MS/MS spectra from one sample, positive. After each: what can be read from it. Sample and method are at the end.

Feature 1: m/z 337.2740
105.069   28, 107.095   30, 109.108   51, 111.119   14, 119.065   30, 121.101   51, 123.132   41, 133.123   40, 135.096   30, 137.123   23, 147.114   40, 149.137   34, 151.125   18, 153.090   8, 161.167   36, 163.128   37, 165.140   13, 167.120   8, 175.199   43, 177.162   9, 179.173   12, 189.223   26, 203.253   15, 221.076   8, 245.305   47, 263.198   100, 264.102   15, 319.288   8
[M+H]+ of C21H36O3; best candidate, uncertain: Pregnanetriol, CC(O)C1(O)CCC2C3CCC4CC(O)CCC4(C)C3CCC21C. Some main peaks are unassigned, so the spectrum may be mixed. Retention time: 22.6 min.

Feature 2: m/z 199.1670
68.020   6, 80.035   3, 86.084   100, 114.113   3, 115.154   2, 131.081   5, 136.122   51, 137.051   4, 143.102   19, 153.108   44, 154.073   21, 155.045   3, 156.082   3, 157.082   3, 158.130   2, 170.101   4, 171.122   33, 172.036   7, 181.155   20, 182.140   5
Likely CC(C)(N=NC(C)(C)C(=N)N)C(=N)N (C8H18N6, [M+H]+). Some main peaks are unassigned, so the spectrum may be mixed. Retention time: 16.7 min.

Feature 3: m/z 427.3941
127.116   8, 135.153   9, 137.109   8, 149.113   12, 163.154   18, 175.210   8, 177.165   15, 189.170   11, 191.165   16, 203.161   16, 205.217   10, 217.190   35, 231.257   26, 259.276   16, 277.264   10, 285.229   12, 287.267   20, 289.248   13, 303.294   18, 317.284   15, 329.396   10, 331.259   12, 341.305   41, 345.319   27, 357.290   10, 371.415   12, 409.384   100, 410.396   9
Tentative composition C30H51O+. Some main peaks are unassigned, so the spectrum may be mixed. Retention time: 26.2 min.

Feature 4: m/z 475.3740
211.191   2, 249.169   3, 287.270   3, 305.276   2, 353.264   3, 371.290   7 C20H39N2O4+, 389.248   2, 421.354   15 C23H49O6+ (C2H2N2 lost), 439.337   43, 440.327   6, 456.256   3, 457.362   100 C25H49N2O5+ (H2O lost), 458.350   13 C25H48NO6+ (NH3 lost)
Tentative composition C25H51N2O6+. Retention time: 21.3 min.

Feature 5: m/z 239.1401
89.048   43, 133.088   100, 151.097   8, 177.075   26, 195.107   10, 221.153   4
[M+H]+ of C12H18N2O3; best candidate, uncertain: Secobarbital, C=CCC1(C(C)CCC)C(O)=NC(=O)N=C1O. Retention time: 23.6 min.
Chance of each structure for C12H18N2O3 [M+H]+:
  Secobarbital, C=CCC1(C(C)CCC)C(O)=NC(=O)N=C1O, p=0.69
  other, p=0.31

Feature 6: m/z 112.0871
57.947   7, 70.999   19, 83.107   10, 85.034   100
Tentative composition C5H10N3+. Some main peaks are unassigned, so the spectrum may be mixed. Retention time: 25.2 min.

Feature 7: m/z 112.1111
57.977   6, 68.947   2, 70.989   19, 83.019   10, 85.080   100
Tentative composition C7H14N+. Some main peaks are unassigned, so the spectrum may be mixed. Retention time: 32.4 min.

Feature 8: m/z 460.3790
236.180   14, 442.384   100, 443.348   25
Tentative composition C29H50NO3+. Some main peaks are unassigned, so the spectrum may be mixed. Retention time: 25.7 min.

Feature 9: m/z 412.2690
158.043   2, 213.102   5, 227.163   5 C13H23O3+, 241.208   4, 255.194   2, 293.161   3, 295.263   3, 309.251   2, 319.242   28, 320.208   4 C15H30NO6+ (C7H8 lost), 337.275   100 C21H37O3+ (CHNO3 lost), 338.283   18, 394.261   6 C22H36NO5+ (H2O lost)
Tentative composition C22H38NO6+. Retention time: 19.7 min.

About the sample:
Sample origin: Trichophyton erinacei
MS platform: Orbitrap Fusion
Study design: Culture broth extracts of the dermatophyte Trichophyton erinacei type strain were profiled by LC-MS and molecular networking to detect beta-lactam antibiotics. A pure penicillin G standard was run for comparison.
Medium: Sabouraud dextrose broth
Strain: IMI 101051
Material: culture broth extract
Extract: HP-20 resin, acetone eluate
Data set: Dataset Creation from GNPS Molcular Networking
Keywords: Hedgehog, Trichophyton, Benzylpenicillin
MassIVE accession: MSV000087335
